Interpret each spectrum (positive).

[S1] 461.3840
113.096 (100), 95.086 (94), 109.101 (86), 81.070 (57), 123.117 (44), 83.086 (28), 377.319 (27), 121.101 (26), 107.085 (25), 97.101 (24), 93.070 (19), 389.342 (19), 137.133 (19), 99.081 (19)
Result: Tentative formulas, best first: C26H53O6+ (score 0.81, explains 90%). If right, neutral C26H52O6, [M+H]+. If C26H53O6+: assigned ions: 389.342 C26H45O2+, 137.133 C10H17+, 123.117 C9H15+, 121.101 C9H13+, 113.096 C7H13O+, 109.101 C8H13+, 107.085 C8H11+, 99.081 C6H11O+, 97.101 C7H13+, 95.086 C7H11+, 93.070 C7H9+, 83.086 C6H11+, 81.070 C6H9+. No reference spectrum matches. tR 11.5 min.

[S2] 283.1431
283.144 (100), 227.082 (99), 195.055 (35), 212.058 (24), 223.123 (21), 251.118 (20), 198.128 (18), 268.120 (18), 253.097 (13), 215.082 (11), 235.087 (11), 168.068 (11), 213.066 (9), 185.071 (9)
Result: Ion formula probably C17H19N2O2+. tR 10.7 min.
Peak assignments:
168.068 C11H8N2+•
185.071 C11H9N2O+ (loss of C6H10O)
195.055 C12H7N2O+ (loss of C5H12O)
198.128 C14H16N+ (loss of C3H3NO2)
212.058 C12H8N2O2+•
213.066 C12H9N2O2+ (loss of C5H10)
215.082 C12H11N2O2+ (loss of C5H8)
223.123 C15H15N2+ (loss of C2H4O2)
227.082 C13H11N2O2+ (loss of C4H8)
235.087 C15H11N2O+ (loss of C2H8O)
251.118 C16H15N2O+ (loss of CH4O)
253.097 C15H13N2O2+ (loss of C2H6)
268.120 C16H16N2O2+•
283.144 C17H19N2O2+ (precursor)

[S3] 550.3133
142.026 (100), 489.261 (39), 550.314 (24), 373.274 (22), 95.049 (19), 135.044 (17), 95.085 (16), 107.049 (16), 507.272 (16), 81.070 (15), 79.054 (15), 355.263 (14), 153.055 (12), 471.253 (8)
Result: Likely formula C26H48NO9P ([M+H]+, ion C26H49NO9P+). tR 10.8 min.
Peak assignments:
79.054 C6H7+
81.070 C6H9+
95.049 C6H7O+
95.085 C7H11+
107.049 C7H7O+
135.044 C8H7O2+
142.026 C2H9NO4P+
153.055 C8H9O3+
355.263 C24H35O2+
373.274 C24H37O3+
489.261 C24H42O8P+ (loss of C2H7NO)
507.272 C24H44O9P+ (loss of C2H5N)
550.314 C26H49NO9P+ (precursor)

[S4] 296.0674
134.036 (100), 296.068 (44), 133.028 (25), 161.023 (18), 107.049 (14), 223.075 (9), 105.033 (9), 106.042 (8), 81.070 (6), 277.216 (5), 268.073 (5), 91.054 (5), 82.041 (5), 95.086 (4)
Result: Low-mass fragments fit 107.049 C7H7O+, 81.070 C6H9+. Tentative formulas, best first: C14H15ClNO4+ (score 0.14, explains 90%). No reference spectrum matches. tR 11.6 min.

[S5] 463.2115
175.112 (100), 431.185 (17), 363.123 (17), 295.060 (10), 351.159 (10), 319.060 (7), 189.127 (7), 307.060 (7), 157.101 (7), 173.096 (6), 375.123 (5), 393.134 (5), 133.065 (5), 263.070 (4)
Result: Likely formula C28H30O6 ([M+H]+, ion C28H31O6+). tR 11.6 min.
Peak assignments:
133.065 C9H9O+
157.101 C12H13+
173.096 C12H13O+
175.112 C12H15O+
189.127 C13H17O+
263.070 C17H11O3+
295.060 C17H11O5+
307.060 C18H11O5+
319.060 C19H11O5+
351.159 C22H23O4+
363.123 C22H19O5+
375.123 C23H19O5+ (loss of C5H12O)
393.134 C23H21O6+ (loss of C5H10)
431.185 C27H27O5+ (loss of CH4O)

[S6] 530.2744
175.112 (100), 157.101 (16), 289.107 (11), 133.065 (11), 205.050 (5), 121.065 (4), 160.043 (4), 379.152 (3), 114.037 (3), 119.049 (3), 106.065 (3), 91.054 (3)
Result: Tentative formulas, best first: C29H40NO8+ (score 0.84, explains 84%). If C29H40NO8+: assigned ions: 289.107 C16H17O5+, 205.050 C11H9O4+, 175.112 C12H15O+, 157.101 C12H13+, 133.065 C9H9O+, 121.065 C8H9O+. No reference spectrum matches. tR 11.6 min.

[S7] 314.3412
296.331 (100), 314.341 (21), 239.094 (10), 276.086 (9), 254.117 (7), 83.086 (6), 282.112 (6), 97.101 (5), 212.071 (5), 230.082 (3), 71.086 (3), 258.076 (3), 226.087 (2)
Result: Tentatively the lipid SPB 20:0;O (C20H43NO, [M+H]+). tR 11.2 min.
Peak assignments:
83.086 C6H11+
97.101 C7H13+
296.331 C20H42N+ (loss of H2O)
314.341 C20H44NO+ (precursor)

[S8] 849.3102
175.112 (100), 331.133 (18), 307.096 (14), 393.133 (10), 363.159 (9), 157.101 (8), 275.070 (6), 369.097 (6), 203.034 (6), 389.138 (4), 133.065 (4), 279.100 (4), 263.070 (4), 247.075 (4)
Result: [2M+H]+ of C24H24O7; best candidate, uncertain: Butyrolactone I, COC(=O)C1(Cc2ccc(O)c(CC=C(C)C)c2)OC(=O)C(O)=C1c1ccc(O)cc1. Another ion of the same compound would help confirm this. tR 10.7 min.
Peak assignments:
157.101 C12H13+
175.112 C12H15O+
203.034 C11H7O4+
275.070 C18H11O3+
307.096 C19H15O4+
331.133 C22H19O3+
363.159 C23H23O4+
369.097 C20H17O7+
389.138 C24H21O5+
393.133 C23H21O6+

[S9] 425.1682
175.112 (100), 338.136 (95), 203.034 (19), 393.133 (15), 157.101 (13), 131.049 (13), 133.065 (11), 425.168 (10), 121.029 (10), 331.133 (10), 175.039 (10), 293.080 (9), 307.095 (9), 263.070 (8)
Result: Low-mass fragments fit 157.101 C12H13+. Tentative formulas, best first: C15H29N4O8S+ (score 0.08, explains 100%). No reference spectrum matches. tR 10.6 min.

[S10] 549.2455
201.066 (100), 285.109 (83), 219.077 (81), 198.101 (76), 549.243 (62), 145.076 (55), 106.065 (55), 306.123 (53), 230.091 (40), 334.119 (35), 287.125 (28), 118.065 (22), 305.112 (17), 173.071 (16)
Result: Low-mass fragments fit 145.076 C9H9N2+, 118.065 C8H8N+, 106.065 C7H8N+. No formula scored well. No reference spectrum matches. tR 11.7 min.

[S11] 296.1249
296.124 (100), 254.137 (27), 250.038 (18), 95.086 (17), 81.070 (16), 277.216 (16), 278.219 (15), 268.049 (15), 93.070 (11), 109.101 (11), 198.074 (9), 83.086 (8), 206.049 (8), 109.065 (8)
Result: Ion formula C16H19NNaO3+; adduct and structure open. Another ion of the same compound would help confirm this. tR 11.0 min.
Peak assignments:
81.070 C6H9+
83.086 C6H11+
93.070 C7H9+
95.086 C7H11+
109.065 C7H9O+
109.101 C8H13+
296.124 C16H19NNaO3+ (precursor)

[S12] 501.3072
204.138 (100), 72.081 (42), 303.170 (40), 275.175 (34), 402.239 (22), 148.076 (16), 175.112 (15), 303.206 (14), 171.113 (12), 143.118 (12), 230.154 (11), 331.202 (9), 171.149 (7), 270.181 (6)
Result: Low-mass fragments fit 171.149 C9H19N2O+, 171.113 C8H15N2O2+, 143.118 C7H15N2O+, 72.081 C4H10N+. Tentative formulas, best first: C27H41N4O5+ (score 0.23, explains 100%). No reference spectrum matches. tR 11.1 min.

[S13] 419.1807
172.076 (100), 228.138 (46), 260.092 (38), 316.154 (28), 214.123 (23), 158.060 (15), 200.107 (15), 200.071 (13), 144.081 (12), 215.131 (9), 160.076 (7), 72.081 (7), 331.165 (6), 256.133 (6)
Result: Likely formula C21H26N2O7 ([M+H]+, ion C21H27N2O7+). tR 10.7 min.
Peak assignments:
72.081 C4H10N+
144.081 C10H10N+
158.060 C10H8NO+
160.076 C10H10NO+
172.076 C11H10NO+
200.071 C12H10NO2+
200.107 C13H14NO+
214.123 C14H16NO+
228.138 C15H18NO+
256.133 C16H18NO2+
260.092 C14H14NO4+
316.154 C18H22NO4+
331.165 C18H23N2O4+ (loss of C3H4O3)

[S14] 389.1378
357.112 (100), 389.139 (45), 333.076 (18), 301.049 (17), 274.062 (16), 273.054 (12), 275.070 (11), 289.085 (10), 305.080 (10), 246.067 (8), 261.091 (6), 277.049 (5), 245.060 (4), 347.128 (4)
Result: Ion formula probably C24H21O5+. tR 10.7 min.
Peak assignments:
261.091 C18H13O2+
274.062 C18H10O3+•
275.070 C18H11O3+
277.049 C17H9O4+
289.085 C19H13O3+
305.080 C19H13O4+ (loss of C5H8O)
333.076 C20H13O5+ (loss of C4H8)
357.112 C23H17O4+ (loss of CH4O)
389.139 C24H21O5+ (precursor)

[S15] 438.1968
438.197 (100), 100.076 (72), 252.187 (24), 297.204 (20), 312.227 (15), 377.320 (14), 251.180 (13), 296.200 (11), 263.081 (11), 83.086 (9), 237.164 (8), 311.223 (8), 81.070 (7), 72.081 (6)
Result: Low-mass fragments fit 100.076 C5H10NO+, 83.086 C6H11+, 81.070 C6H9+, 72.081 C4H10N+. No formula scored well. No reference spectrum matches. tR 11.3 min.

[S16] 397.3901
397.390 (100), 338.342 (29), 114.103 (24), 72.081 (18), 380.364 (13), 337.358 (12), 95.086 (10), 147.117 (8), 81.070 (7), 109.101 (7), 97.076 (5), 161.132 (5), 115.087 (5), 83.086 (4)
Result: Tentatively 5-(diaminomethylideneamino)-N-heptadecylpentanamide, CCCCCCCCCCCCCCCCCNC(=O)CCCCN=C(N)N or a related isomer (C23H48N4O, [M+H]+). tR 11.1 min.
Peak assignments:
72.081 C4H10N+
81.070 C6H9+
83.086 C6H11+
95.086 C7H11+
97.076 C5H9N2+
109.101 C8H13+
114.103 C5H12N3+
115.087 C5H11N2O+
147.117 C11H15+
161.132 C12H17+
337.358 C22H45N2+ (loss of CH4N2O)
338.342 C22H44NO+ (loss of CH5N3)
380.364 C23H46N3O+ (loss of NH3)
397.390 C23H49N4O+ (precursor)

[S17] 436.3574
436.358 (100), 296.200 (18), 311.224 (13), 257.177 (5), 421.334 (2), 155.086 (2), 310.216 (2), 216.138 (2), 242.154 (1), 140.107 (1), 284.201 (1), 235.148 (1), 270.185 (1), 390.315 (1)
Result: Ion formula probably C30H46NO+. tR 11.2 min.
Chance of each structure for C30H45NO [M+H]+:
0.10 C=C(CCC(C)C1CCN=C2C3=C(CCC21C)C1(C)C=CC(=O)C(C)(C)C1CC3)C(C)C (in silico)
0.90 something else
Peak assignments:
140.107 C8H14NO+
155.086 C12H11+
216.138 C14H18NO+
235.148 C18H19+
242.154 C16H20NO+
257.177 C17H23NO+•
284.201 C19H26NO+
296.200 C20H26NO+
310.216 C21H28NO+
311.224 C21H29NO+•
421.334 C29H43NO+•
436.358 C30H46NO+ (precursor)

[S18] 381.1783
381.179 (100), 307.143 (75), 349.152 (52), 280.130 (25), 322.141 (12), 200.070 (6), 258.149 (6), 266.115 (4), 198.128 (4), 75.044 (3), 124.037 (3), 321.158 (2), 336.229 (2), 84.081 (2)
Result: Ion formula probably C20H26N2NaO4+. tR 10.9 min.
Peak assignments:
75.044 C3H7O2+
198.128 C14H16N+
200.070 C12H10NO2+
258.149 C16H20NO2+
266.115 C15H17NNaO2+
280.130 C16H19NNaO2+
307.143 C19H19N2O2+ (loss of CH7NaO2)
322.141 C18H21NNaO3+ (loss of C2H5NO)
349.152 C19H22N2NaO3+ (loss of CH4O)
381.179 C20H26N2NaO4+ (precursor)

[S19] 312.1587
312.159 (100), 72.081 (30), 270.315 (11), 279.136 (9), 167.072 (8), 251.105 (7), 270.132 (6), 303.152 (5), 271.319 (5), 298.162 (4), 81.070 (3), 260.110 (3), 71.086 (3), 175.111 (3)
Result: Low-mass fragments fit 81.070 C6H9+, 72.081 C4H10N+, 71.086 C5H11+. No formula scored well. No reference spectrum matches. tR 11.2 min.

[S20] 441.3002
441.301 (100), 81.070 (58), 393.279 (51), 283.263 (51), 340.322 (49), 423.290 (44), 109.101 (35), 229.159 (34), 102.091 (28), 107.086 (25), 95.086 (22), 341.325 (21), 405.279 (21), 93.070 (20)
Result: Mass differences fit H2O to 423.290, 2 H2O to 405.279. Low-mass fragments fit 109.101 C8H13+, 107.086 C8H11+, 102.091 C5H12NO+, 95.086 C7H11+, 93.070 C7H9+, 81.070 C6H9+. No formula scored well. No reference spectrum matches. tR 11.1 min.

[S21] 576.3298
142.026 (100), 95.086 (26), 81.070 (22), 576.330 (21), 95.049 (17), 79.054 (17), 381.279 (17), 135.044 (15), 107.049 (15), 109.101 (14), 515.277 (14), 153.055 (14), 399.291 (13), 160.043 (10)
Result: Tentative formulas, best first: C28H51NO9P+ (score 0.57, explains 96%); C35H46NO6+ (score 0.09, explains 96%). If right, neutral C28H50NO9P, [M+H]+. If C28H51NO9P+: main product ions: 515.277 C26H44O8P+, 399.291 C26H39O3+, 381.279 C26H37O2+, 153.055 C8H9O3+, 142.026 C2H9NO4P+, 135.044 C8H7O2+, 109.101 C8H13+, 107.049 C7H7O+, 95.086 C7H11+, 95.049 C6H7O+, 81.070 C6H9+, 79.054 C6H7+. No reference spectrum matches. tR 11.2 min.

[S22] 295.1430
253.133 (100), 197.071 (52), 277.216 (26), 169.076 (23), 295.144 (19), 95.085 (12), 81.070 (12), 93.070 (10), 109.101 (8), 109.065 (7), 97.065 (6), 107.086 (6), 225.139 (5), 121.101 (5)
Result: Mass differences fit C2H2O to 253.133. Low-mass fragments fit 121.101 C9H13+, 109.101 C8H13+, 109.065 C7H9O+, 107.086 C8H11+, 97.065 C6H9O+, 95.085 C7H11+, 93.070 C7H9+, 81.070 C6H9+. Tentative formulas, best first: C18H19N2O2+ (score 0.11, explains 89%). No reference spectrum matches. tR 11.0 min.

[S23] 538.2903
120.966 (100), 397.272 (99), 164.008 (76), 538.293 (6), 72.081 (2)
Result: Ion formula probably C26H46NNaO7P+. tR 11.1 min.
Chance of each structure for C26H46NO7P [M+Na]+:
0.39 AKML C, CC1CCCC=CCCCCCCCCC(O)CC=CC(OP(=O)(O)OCCN)CC=CC(=O)O1
0.61 something else
Peak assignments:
164.008 C2H8NNaO4P+
538.293 C26H46NNaO7P+ (precursor)

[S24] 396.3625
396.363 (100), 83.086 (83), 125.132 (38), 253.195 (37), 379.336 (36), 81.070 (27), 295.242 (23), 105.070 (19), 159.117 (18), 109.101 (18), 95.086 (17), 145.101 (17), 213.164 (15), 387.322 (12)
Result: Ion formula probably C28H46N+. tR 11.5 min.
Peak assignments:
81.070 C6H9+
83.086 C6H11+
95.086 C7H11+
105.070 C8H9+
109.101 C8H13+
125.132 C9H17+
145.101 C11H13+
159.117 C12H15+
213.164 C16H21+
253.195 C19H25+
295.242 C22H31+
379.336 C28H43+ (loss of NH3)
396.363 C28H46N+ (precursor)

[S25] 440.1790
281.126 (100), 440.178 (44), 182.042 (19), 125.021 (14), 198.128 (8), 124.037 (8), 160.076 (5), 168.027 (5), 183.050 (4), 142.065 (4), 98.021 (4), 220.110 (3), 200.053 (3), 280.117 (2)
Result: Tentative formulas, best first: C21H27N3NaO6+ (score 0.29, explains 100%). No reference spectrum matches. tR 10.7 min.

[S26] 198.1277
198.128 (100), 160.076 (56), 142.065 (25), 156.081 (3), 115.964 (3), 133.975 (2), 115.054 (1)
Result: Ion formula C14H16N+; adduct and structure open. tR 11.3 min.

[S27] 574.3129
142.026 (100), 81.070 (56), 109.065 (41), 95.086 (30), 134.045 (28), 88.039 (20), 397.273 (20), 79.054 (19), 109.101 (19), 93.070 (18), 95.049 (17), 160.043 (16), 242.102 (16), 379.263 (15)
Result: Tentative formulas, best first: C30H44N3O8+ (score 0.53, explains 92%). If right, neutral C30H43N3O8, [M+H]+. If C30H44N3O8+: fragment formulas: 397.273 C26H37O3+, 379.263 C26H35O2+, 242.102 C11H16NO5+, 134.045 C4H8NO4+, 109.101 C8H13+, 109.065 C7H9O+, 95.086 C7H11+, 95.049 C6H7O+, 93.070 C7H9+, 88.039 C3H6NO2+, 81.070 C6H9+, 79.054 C6H7+. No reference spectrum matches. tR 10.8 min.

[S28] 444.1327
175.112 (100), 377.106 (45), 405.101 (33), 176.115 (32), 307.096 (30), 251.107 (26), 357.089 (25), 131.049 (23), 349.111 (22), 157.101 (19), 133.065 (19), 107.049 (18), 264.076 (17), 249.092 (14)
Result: Low-mass fragments fit 157.101 C12H13+, 107.049 C7H7O+. No formula scored well. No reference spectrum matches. tR 10.7 min.

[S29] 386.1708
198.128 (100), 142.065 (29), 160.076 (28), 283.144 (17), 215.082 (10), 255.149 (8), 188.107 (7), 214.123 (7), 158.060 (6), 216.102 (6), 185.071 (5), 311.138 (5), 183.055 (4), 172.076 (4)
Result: Ion formula probably C20H24N3O5+. tR 10.7 min.
Peak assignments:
142.065 C10H8N+
158.060 C10H8NO+
160.076 C10H10NO+
172.076 C11H10NO+
183.055 C11H7N2O+
185.071 C11H9N2O+
188.107 C12H14NO+
198.128 C14H16N+
214.123 C14H16NO+
215.082 C12H11N2O2+
216.102 C13H14NO2+
255.149 C16H19N2O+
283.144 C17H19N2O2+
311.138 C18H19N2O3+ (loss of C2H5NO2)

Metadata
Source: Ampelomyces
Mass spectrometer: Q Exactive
Run details: material: fungal Mycelia; extract: methanol-water (1:1); method: Scherzo column, positive ESI, Q Exactive
Study: Tomato Endophyte Positive Mode
